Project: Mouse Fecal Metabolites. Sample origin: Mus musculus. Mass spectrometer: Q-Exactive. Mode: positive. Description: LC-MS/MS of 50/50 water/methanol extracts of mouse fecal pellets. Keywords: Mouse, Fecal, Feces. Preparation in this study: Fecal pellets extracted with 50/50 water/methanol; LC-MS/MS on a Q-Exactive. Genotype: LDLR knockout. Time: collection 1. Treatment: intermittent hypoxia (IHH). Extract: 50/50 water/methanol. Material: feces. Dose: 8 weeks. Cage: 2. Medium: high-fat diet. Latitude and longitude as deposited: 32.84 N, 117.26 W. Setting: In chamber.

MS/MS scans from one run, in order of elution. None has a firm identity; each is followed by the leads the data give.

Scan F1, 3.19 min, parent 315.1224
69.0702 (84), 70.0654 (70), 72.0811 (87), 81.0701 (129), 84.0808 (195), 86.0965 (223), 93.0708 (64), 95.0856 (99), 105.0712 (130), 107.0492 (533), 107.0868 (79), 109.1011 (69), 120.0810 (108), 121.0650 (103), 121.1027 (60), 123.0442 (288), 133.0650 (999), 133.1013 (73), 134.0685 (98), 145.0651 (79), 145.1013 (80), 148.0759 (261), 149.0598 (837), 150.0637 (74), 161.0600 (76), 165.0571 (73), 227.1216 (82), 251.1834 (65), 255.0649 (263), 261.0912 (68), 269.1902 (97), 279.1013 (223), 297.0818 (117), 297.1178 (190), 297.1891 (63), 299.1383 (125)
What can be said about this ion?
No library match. Formula: undetermined. Losses from the precursor: 2 H2O to 279.1013. Small ions: 145.1013 C11H13+, 133.1013 C10H13+, 121.1027 C9H13+, 120.0810 C8H10N+, 107.0868 C8H11+, 95.0856 C7H11+, 93.0708 C7H9+, 86.0965 C5H12N+, 84.0808 C5H10N+, 81.0701 C6H9+, 72.0811 C4H10N+, 70.0654 C4H8N+, 69.0702 C5H9+. Often a marker: 86.0965 (leucine or isoleucine immonium), 84.0808 (lysine or pipecolate immonium); isomers are possible.

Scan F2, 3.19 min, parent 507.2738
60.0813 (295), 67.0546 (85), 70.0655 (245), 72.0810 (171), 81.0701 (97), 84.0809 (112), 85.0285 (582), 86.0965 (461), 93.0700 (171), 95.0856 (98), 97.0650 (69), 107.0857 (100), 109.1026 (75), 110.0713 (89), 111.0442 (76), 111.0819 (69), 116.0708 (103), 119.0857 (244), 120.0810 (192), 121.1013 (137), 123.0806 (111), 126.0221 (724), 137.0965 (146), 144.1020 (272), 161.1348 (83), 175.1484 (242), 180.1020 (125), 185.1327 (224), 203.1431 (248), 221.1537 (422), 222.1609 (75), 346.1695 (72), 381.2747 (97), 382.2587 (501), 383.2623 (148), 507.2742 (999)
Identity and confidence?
Likely formula C23H42N2O8S ([M+H]+, ion C23H43N2O8S+). Confidence 0.76.
Assigned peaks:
- 60.0813 C3H10N+
- 67.0546 C5H7+
- 70.0655 C4H8N+
- 72.0810 C4H10N+
- 81.0701 C6H9+
- 84.0809 C5H10N+
- 85.0285 C4H5O2+
- 86.0965 C5H12N+
- 93.0700 C7H9+
- 95.0856 C7H11+
- 97.0650 C6H9O+
- 107.0857 C8H11+
- 109.1026 C8H13+
- 111.0442 C6H7O2+
- 111.0819 C7H11O+
- 116.0708 C5H10NO2+
- 119.0857 C9H11+
- 120.0810 C8H10N+
- 121.1013 C9H13+
- 123.0806 C8H11O+
- 126.0221 C2H8NO3S+
- 137.0965 C9H13O+
- 144.1020 C7H14NO2+
- 161.1348 C9H21S+
- 175.1484 C13H19+
- 180.1020 C10H14NO2+
- 185.1327 C14H17+
- 203.1431 C14H19O+
- 221.1537 C14H21O2+
- 346.1695 C16H28NO5S+ loss of C7H15NO3
- 507.2742 C23H43N2O8S+ precursor
Candidates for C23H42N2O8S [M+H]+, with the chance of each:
- C[N+](C)(C)CC(CC(=O)[O-])OC(=O)CCCCCCCC=CCCCC(=O)NCCS(=O)(=O)O (in silico) 0.11
- not listed 0.89

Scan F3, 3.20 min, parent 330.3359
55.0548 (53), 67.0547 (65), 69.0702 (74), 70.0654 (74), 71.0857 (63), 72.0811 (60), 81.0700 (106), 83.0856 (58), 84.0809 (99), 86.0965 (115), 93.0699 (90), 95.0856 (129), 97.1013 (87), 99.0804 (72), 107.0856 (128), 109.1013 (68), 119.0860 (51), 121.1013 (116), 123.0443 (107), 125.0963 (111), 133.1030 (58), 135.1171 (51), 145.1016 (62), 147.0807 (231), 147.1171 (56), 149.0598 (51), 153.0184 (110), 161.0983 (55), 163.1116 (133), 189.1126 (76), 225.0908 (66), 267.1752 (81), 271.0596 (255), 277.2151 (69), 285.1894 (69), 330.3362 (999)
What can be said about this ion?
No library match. Formula: undetermined. Small ions: 121.1013 C9H13+, 119.0860 C9H11+, 109.1013 C8H13+, 107.0856 C8H11+, 97.1013 C7H13+, 95.0856 C7H11+, 93.0699 C7H9+, 86.0965 C5H12N+, 84.0809 C5H10N+, 83.0856 C6H11+, 81.0700 C6H9+, 72.0811 C4H10N+, 71.0857 C5H11+, 70.0654 C4H8N+, 69.0702 C5H9+, 67.0547 C5H7+, 55.0548 C4H7+. Often a marker: 86.0965 (leucine or isoleucine immonium), 84.0809 (lysine or pipecolate immonium), 70.0654 (proline immonium); isomers are possible.

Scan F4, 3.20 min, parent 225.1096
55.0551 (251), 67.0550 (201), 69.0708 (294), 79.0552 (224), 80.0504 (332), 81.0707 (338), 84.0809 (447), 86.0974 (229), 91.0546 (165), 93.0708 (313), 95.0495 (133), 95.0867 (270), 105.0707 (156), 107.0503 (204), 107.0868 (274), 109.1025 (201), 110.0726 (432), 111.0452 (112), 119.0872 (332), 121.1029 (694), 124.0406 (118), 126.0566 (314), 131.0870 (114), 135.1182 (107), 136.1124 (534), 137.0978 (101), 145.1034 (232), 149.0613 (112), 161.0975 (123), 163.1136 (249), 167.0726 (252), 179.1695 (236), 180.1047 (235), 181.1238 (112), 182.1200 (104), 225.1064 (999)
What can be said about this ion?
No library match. Formula: undetermined. Small ions: 109.1025 C8H13+, 95.0867 C7H11+, 84.0809 C5H10N+, 81.0707 C6H9+, 69.0708 C5H9+, 67.0550 C5H7+, 55.0551 C4H7+. Often a marker: 84.0809 (lysine or pipecolate immonium); isomers are possible.

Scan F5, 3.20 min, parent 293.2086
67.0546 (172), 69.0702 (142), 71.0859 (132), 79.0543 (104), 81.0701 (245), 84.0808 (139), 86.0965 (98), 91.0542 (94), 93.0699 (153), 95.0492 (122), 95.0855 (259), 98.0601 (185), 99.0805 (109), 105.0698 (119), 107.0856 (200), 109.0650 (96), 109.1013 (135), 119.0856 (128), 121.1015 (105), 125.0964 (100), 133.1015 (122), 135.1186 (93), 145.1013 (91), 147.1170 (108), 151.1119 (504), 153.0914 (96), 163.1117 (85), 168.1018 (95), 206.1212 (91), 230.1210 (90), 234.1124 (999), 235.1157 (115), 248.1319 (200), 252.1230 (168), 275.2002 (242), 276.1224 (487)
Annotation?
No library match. Formula: undetermined. Losses from the precursor: H2O to 275.2002. Small ions: 147.1170 C11H15+, 145.1013 C11H13+, 133.1015 C10H13+, 121.1015 C9H13+, 119.0856 C9H11+, 109.1013 C8H13+, 107.0856 C8H11+, 93.0699 C7H9+, 86.0965 C5H12N+, 84.0808 C5H10N+, 81.0701 C6H9+, 79.0543 C6H7+, 71.0859 C5H11+, 69.0702 C5H9+, 67.0546 C5H7+.

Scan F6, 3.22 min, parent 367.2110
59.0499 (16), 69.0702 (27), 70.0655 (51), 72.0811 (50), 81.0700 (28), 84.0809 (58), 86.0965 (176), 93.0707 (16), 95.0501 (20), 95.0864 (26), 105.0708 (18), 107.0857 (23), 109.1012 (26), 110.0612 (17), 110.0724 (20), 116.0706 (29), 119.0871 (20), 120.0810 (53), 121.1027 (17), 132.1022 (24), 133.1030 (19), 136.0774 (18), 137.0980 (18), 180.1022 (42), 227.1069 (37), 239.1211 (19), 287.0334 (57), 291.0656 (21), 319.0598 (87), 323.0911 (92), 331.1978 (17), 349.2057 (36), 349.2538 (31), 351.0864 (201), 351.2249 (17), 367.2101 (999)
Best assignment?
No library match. Formula: undetermined. Small ions: 121.1027 C9H13+, 120.0810 C8H10N+, 116.0706 C5H10NO2+, 110.0612 C6H8NO+, 109.1012 C8H13+, 107.0857 C8H11+, 105.0708 C8H9+, 95.0864 C7H11+, 93.0707 C7H9+, 86.0965 C5H12N+, 84.0809 C5H10N+, 81.0700 C6H9+, 72.0811 C4H10N+, 70.0655 C4H8N+, 69.0702 C5H9+, 59.0499 C3H7O+. Often a marker: 120.0810 (phenylalanine immonium), 86.0965 (leucine or isoleucine immonium), 84.0809 (lysine or pipecolate immonium); isomers are possible.

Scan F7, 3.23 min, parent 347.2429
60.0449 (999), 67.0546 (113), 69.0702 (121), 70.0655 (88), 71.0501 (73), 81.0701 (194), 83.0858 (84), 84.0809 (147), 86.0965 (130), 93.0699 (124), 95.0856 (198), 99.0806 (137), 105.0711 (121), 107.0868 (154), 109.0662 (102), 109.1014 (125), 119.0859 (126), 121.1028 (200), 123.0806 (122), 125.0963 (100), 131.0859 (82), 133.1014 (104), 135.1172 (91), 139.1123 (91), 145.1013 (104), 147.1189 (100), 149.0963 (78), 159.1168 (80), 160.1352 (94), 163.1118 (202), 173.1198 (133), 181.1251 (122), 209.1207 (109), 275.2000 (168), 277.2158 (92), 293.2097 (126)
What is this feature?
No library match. Formula candidates: C19H31N4O2+ 0.15. Losses from the precursor: 3 H2O to 293.2097. Small ions: 145.1013 C11H13+, 135.1172 C10H15+, 133.1014 C10H13+, 131.0859 C10H11+, 121.1028 C9H13+, 119.0859 C9H11+, 109.1014 C8H13+, 109.0662 C7H9O+, 107.0868 C8H11+, 95.0856 C7H11+, 86.0965 C5H12N+, 84.0809 C5H10N+, 83.0858 C6H11+, 81.0701 C6H9+, 70.0655 C4H8N+, 69.0702 C5H9+, 67.0546 C5H7+, 60.0449 C2H6NO+.

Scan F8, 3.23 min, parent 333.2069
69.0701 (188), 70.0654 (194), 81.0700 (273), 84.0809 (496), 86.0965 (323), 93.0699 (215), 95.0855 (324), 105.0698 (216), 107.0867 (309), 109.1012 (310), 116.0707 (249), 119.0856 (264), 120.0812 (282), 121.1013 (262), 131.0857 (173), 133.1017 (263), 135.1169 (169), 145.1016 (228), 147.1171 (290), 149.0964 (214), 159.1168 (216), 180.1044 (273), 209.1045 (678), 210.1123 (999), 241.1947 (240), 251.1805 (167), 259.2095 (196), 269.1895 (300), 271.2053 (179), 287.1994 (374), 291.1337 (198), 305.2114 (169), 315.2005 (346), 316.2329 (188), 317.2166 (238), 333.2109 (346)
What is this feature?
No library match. Formula: undetermined. Losses from the precursor: CO to 305.2114, CH2O2 + H2O to 269.1895. Small ions: 147.1171 C11H15+, 145.1016 C11H13+, 135.1169 C10H15+, 133.1017 C10H13+, 131.0857 C10H11+, 121.1013 C9H13+, 120.0812 C8H10N+, 119.0856 C9H11+, 116.0707 C5H10NO2+, 107.0867 C8H11+, 95.0855 C7H11+, 93.0699 C7H9+, 86.0965 C5H12N+, 84.0809 C5H10N+, 81.0700 C6H9+, 70.0654 C4H8N+, 69.0701 C5H9+. Often a marker: 120.0812 (phenylalanine immonium), 86.0965 (leucine or isoleucine immonium), 84.0809 (lysine or pipecolate immonium); isomers are possible.
